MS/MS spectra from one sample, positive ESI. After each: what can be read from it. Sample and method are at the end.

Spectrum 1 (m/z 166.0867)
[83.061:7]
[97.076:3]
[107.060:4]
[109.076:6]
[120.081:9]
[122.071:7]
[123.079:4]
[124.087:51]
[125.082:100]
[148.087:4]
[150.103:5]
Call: Ion formula probably C9H12NO2+. The call may need more than this one scan. Eluted at 7.3 min.

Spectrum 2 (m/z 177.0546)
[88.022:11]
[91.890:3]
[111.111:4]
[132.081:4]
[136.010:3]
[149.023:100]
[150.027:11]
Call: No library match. Tentative formulas, best first: C10H9O3+ (37% of fragment height). Precursor loses C2H4 to 149.023. Eluted at 4.4 min.

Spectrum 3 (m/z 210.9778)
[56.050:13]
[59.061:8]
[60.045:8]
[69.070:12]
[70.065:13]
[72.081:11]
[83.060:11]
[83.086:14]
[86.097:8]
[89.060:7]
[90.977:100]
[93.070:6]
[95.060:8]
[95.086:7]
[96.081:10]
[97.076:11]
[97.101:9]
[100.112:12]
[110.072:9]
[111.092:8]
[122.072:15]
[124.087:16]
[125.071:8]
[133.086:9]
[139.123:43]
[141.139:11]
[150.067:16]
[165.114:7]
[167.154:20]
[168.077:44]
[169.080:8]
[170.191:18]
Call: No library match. No formula scored well. Eluted at 7.3 min.

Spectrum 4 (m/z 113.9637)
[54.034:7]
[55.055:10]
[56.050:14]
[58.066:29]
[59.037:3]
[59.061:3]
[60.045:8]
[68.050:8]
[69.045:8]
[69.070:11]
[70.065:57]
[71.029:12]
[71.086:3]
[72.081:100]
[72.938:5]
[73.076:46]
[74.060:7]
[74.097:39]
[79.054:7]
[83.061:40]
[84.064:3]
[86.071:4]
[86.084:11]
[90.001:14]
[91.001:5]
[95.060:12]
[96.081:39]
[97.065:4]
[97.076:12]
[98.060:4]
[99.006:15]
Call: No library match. No formula scored well. Eluted at 6.8 min.

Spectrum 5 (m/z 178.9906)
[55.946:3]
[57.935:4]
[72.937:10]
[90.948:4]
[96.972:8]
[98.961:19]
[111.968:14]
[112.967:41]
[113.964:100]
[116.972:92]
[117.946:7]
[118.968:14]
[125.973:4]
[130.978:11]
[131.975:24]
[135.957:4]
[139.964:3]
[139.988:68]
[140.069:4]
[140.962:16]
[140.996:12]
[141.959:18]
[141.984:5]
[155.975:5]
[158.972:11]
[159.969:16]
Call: Likely inorganic or metal-containing ion. (p = 0.80). Eluted at 8.3 min.

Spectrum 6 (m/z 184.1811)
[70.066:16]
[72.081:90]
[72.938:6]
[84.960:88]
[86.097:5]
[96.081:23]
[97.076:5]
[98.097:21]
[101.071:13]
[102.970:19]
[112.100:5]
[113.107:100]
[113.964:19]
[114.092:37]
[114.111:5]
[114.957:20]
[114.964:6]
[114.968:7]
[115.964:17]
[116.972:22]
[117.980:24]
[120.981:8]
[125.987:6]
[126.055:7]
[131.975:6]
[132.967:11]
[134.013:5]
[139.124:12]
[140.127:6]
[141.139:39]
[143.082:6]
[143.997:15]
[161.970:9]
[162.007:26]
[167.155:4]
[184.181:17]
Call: Ion formula probably C10H22N3+. Another ion of the same compound would help confirm this. Eluted at 4.3 min.

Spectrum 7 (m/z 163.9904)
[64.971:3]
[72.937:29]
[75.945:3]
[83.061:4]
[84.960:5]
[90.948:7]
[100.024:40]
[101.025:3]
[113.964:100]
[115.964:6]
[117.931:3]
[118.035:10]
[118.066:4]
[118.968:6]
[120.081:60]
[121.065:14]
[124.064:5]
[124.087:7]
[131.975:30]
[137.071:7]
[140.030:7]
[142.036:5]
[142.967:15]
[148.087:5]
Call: Likely inorganic or metal-containing ion. (p = 0.80). Eluted at 8.5 min.

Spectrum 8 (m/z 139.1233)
[57.935:2]
[70.065:7] <C4H8N+ loss of C4H7N>
[72.081:2] <C4H10N+ loss of C4H5N>
[72.937:6]
[74.097:27] <C4H12N+ loss of C4H3N>
[75.946:1]
[81.070:2] <C6H9+ loss of C2H6N2>
[84.081:2] <C5H10N+ loss of C3H5N>
[84.946:1]
[90.948:1]
[92.090:1]
[94.065:1]
[96.081:3] <C6H10N+ loss of C2H5N>
[97.076:10] <C5H9N2+ loss of C3H6>
[98.071:1]
[98.097:12] <C6H12N+ loss of C2H3N>
[98.962:7]
[99.092:2] <C5H11N2+ loss of C3H4>
[111.092:10] <C6H11N2+ loss of C2H4>
[111.969:4]
[112.967:1]
[113.964:12]
[114.089:1]
[116.972:27]
[117.980:2]
[121.040:4]
[121.065:2]
[124.112:2]
[129.979:1]
[131.975:3]
[139.123:100] <precursor>
Call: Ion formula probably C8H15N2+. The call may need more than this one scan. (p = 0.73). Eluted at 6.2 min.

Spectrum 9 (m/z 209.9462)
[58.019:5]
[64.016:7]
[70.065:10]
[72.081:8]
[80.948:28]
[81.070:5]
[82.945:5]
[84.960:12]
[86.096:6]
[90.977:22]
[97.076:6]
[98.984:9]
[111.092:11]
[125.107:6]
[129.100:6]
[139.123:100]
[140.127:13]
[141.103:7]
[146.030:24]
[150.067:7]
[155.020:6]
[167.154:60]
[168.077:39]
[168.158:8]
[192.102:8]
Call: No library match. No formula scored well. Eluted at 5.4 min.

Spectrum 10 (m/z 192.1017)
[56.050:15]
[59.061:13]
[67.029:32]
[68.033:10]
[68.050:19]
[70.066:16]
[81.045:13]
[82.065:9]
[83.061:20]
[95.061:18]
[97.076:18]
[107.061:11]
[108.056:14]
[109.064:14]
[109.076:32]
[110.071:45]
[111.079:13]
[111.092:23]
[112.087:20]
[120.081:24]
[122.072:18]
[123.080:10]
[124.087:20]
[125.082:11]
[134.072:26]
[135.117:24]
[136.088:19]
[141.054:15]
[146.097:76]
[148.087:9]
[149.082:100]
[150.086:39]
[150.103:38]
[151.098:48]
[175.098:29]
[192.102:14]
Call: Ion formula probably C11H14NO2+. Eluted at 7.6 min.

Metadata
MS platform: Q Exactive
Run type: blank
Data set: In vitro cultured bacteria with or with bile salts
Keywords: Bile acids, Mono-culture
